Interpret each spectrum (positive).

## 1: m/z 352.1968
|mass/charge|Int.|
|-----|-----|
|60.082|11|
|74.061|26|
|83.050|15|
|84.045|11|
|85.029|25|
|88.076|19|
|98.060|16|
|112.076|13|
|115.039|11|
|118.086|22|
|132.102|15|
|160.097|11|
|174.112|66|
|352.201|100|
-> Likely formula C15H29NO8 ([M+H]+, ion C15H30NO8+). (p = 0.96). Retention 1.3 min.
Fragment ions: 60.082 = C3H10N+; 74.061 = C3H8NO+; 83.050 = C5H7O+; 84.045 = C4H6NO+; 85.029 = C4H5O2+; 88.076 = C4H10NO+; 98.060 = C5H8NO+; 112.076 = C6H10NO+; 115.039 = C5H7O3+; 118.086 = C5H12NO2+; 132.102 = C6H14NO2+; 352.201 = C15H30NO8+ (precursor)

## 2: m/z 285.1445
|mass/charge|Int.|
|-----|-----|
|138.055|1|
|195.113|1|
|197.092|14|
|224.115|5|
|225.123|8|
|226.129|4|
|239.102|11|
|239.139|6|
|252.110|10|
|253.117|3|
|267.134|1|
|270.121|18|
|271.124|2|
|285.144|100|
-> Neutral losses: CH2O2 to 239.139, C2H6O to 239.102, C2H4O2 to 225.123. Retention 1.3 min.

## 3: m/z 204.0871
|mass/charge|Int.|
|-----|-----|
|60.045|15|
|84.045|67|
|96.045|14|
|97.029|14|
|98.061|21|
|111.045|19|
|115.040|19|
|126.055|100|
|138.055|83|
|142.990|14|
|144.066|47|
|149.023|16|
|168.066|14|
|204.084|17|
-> [M+H-H2O]+ of C8H15NO6; probably N-acetylglucosamine, CC(=O)NC1C(O)OC(CO)C(O)C1O or a near isomer. (p = 0.74). Retention 1.5 min.
Chance of each structure for C8H15NO6 [M+H-H2O]+: N-acetylglucosamine, CC(=O)NC1C(O)OC(CO)C(O)C1O (39%); N-Acetyl-D-Mannosamine, CC(=O)NC(C=O)C(O)C(O)C(O)CO (5%); none of these (56%)
Fragment ions: 60.045 = C2H6NO+; 84.045 = C4H6NO+; 96.045 = C5H6NO+; 97.029 = C5H5O2+; 98.061 = C5H8NO+; 111.045 = C6H7O2+; 115.040 = C5H7O3+; 126.055 = C6H8NO2+; 138.055 = C7H8NO2+; 144.066 = C6H10NO3+; 168.066 = C8H10NO3+

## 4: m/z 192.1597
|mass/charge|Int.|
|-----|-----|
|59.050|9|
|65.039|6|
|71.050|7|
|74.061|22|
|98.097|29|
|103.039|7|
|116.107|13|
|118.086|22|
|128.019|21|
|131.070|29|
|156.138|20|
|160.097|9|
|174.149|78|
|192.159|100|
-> Likely formula C9H21NO3 ([M+H]+, ion C9H22NO3+). Retention 1.3 min.

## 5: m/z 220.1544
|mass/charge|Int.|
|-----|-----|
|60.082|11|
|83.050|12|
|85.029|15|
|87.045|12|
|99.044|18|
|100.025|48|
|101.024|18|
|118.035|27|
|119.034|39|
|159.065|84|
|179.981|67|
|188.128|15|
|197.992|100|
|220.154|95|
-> Neutral losses: CH4O to 188.128. Low-mass fragments fit 87.045 C4H7O2+, 60.082 C3H10N+. Retention 1.3 min.

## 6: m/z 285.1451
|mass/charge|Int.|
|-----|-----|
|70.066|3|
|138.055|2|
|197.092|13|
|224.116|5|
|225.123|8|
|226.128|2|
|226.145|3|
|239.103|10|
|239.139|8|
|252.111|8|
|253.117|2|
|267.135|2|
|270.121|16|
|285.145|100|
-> [M+H]+ of C13H20N2O5, probably Palythene, CC=CNC1=C(OC)C(=NCC(=O)O)CC(O)(CO)C1. Retention 1.5 min.

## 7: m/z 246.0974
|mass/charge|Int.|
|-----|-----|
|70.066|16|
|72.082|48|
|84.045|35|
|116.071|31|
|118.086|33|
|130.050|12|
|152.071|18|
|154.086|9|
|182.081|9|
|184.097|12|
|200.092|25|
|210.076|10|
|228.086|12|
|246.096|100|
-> Formula candidates: C10H16NO6+, score 0.89. Top candidate: [M+H]+ of C10H15NO6. Assuming C10H16NO6+: peaks explained: 184.097 C9H14NO3+, 130.050 C5H8NO3+, 118.086 C5H12NO2+, 116.071 C5H10NO2+, 84.045 C4H6NO+, 72.082 C4H10N+, 70.066 C4H8N+. Neutral losses: H2O to 228.086, 2 H2O to 210.076, CH2O2 to 200.092, C6H10O5 to 84.045. Retention 1.4 min.

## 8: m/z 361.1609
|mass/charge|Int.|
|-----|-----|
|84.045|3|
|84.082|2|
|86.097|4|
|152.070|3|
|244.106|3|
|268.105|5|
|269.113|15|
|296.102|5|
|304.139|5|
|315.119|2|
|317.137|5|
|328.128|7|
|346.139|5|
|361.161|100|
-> Likely formula C15H24N2O8 ([M+H]+, ion C15H25N2O8+). (p = 0.81). Retention 1.5 min.
Fragment ions: 84.045 = C4H6NO+; 84.082 = C5H10N+; 86.097 = C5H12N+; 244.106 = C10H16N2O5+•; 268.105 = C9H18NO8+; 296.102 = C13H16N2O6+•; 315.119 = C13H19N2O7+; 317.137 = C13H21N2O7+; 328.128 = C14H20N2O7+•; 346.139 = C14H22N2O8+•; 361.161 = C15H25N2O8+ (precursor)

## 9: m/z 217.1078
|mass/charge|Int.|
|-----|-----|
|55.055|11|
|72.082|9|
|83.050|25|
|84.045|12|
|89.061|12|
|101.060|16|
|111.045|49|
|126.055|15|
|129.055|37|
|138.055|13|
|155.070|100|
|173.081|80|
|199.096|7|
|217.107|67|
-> Tentatively Lactone G (AA-DEG), O=C1CCCCC(=O)OCCOCCO1 or a related isomer (C10H16O5, [M+H]+). (p = 0.60). Retention 1.6 min.
Chance of each structure for C10H16O5 [M+H]+: Lactone G (AA-DEG), O=C1CCCCC(=O)OCCOCCO1 (35%); none of these (65%)
Fragment ions: 55.055 = C4H7+; 83.050 = C5H7O+; 89.061 = C4H9O2+; 101.060 = C5H9O2+; 111.045 = C6H7O2+; 129.055 = C6H9O3+; 155.070 = C8H11O3+; 173.081 = C8H13O4+; 217.107 = C10H17O5+ (precursor)

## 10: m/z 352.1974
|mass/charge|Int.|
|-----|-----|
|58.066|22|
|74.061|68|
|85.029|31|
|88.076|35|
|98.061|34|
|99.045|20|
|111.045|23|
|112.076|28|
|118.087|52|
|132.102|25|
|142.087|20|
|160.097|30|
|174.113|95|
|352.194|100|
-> Low-mass fragments fit 118.087 C5H12NO2+, 111.045 C6H7O2+, 99.045 C5H7O2+, 98.061 C5H8NO+, 88.076 C4H10NO+, 85.029 C4H5O2+, 74.061 C3H8NO+, 58.066 C3H8N+. Retention 1.5 min.

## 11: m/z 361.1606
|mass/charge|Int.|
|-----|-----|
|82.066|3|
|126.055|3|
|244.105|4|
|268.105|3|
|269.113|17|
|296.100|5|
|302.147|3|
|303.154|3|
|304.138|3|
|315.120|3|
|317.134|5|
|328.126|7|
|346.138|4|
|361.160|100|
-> Formula candidates: C19H25N2O3S+, score 0.11. Neutral losses: C2H6O to 315.120. Low-mass fragments fit 82.066 C5H8N+. Retention 1.4 min.

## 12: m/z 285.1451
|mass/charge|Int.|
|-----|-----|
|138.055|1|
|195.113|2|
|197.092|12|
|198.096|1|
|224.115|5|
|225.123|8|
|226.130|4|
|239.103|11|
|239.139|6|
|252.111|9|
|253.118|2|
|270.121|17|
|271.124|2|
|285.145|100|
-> Ion formula probably C13H21N2O5+. Possibly formed in the source. Retention 1.7 min.

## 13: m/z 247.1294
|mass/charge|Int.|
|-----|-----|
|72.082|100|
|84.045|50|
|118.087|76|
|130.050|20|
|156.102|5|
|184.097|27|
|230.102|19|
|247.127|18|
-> [M+H]+ of C10H18N2O5, probably gamma-glutamylvaline, CC(C)C(NC(=O)CCC(N)C(=O)O)C(=O)O. Class: Carboxylic acids and derivatives. (p = 0.71). Retention 1.6 min.
Chance of each structure for C10H18N2O5 [M+H]+: gamma-glutamylvaline, CC(C)C(NC(=O)CCC(N)C(=O)O)C(=O)O (71%); 2-amino-5-[[(1S)-1-carboxybutyl]amino]-5-oxopentanoic acid, CCCC(NC(=O)CCC(N)C(=O)O)C(=O)O (4%); none of these (25%)
Fragment ions: 72.082 = C4H10N+ valine immonium; 84.045 = C4H6NO+; 118.087 = C5H12NO2+ (*NC(C(=O)O)C(C)C); 130.050 = C5H8NO3+ (*C(=O)CCC(N)C(=O)O); 156.102 = C8H14NO2+; 184.097 = C9H14NO3+; 247.127 = C10H19N2O5+ (precursor)

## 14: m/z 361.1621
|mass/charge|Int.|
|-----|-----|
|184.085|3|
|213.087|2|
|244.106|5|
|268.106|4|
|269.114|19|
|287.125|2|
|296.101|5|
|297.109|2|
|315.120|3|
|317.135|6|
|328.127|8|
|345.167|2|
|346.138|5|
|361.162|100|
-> Ion formula probably C15H25N2O8+. (p = 0.75). Retention 1.7 min.
Chance of each structure for C15H24N2O8 [M+H]+: COC1=C(NCC(C)=O)CC(O)(CO)C(O)C1=NC(C(=O)O)C(C)O (10%); COC1=C(NC=C(O)CO)CC(O)(CO)CC1=NC(C(=O)O)C(C)O (in silico) (6%); none of these (84%)
Fragment ions: 184.085 = C8H12N2O3+•; 213.087 = C9H13N2O4+; 244.106 = C10H16N2O5+•; 268.106 = C12H16N2O5+•; 269.114 = C12H17N2O5+; 287.125 = C12H19N2O6+; 296.101 = C13H16N2O6+•; 297.109 = C13H17N2O6+; 315.120 = C13H19N2O7+; 317.135 = C13H21N2O7+; 328.127 = C14H20N2O7+•; 346.138 = C14H22N2O8+•; 361.162 = C15H25N2O8+ (precursor)

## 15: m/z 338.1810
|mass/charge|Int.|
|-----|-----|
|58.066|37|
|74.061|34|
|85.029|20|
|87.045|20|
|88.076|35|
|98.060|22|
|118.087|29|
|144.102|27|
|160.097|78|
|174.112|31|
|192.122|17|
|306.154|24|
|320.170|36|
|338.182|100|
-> Likely formula C14H27NO8 ([M+H]+, ion C14H28NO8+). (p = 0.91). Retention 1.3 min.
Fragment ions: 58.066 = C3H8N+; 74.061 = C3H8NO+; 85.029 = C4H5O2+; 87.045 = C4H7O2+; 88.076 = C4H10NO+; 98.060 = C5H8NO+; 118.087 = C5H12NO2+; 144.102 = C7H14NO2+; 338.182 = C14H28NO8+ (precursor)

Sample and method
Listed for the study as a whole: Synechococcus, environmental samples
MS platform: Q Exactive
Sample: method: Pos mode, MS2
Dataset: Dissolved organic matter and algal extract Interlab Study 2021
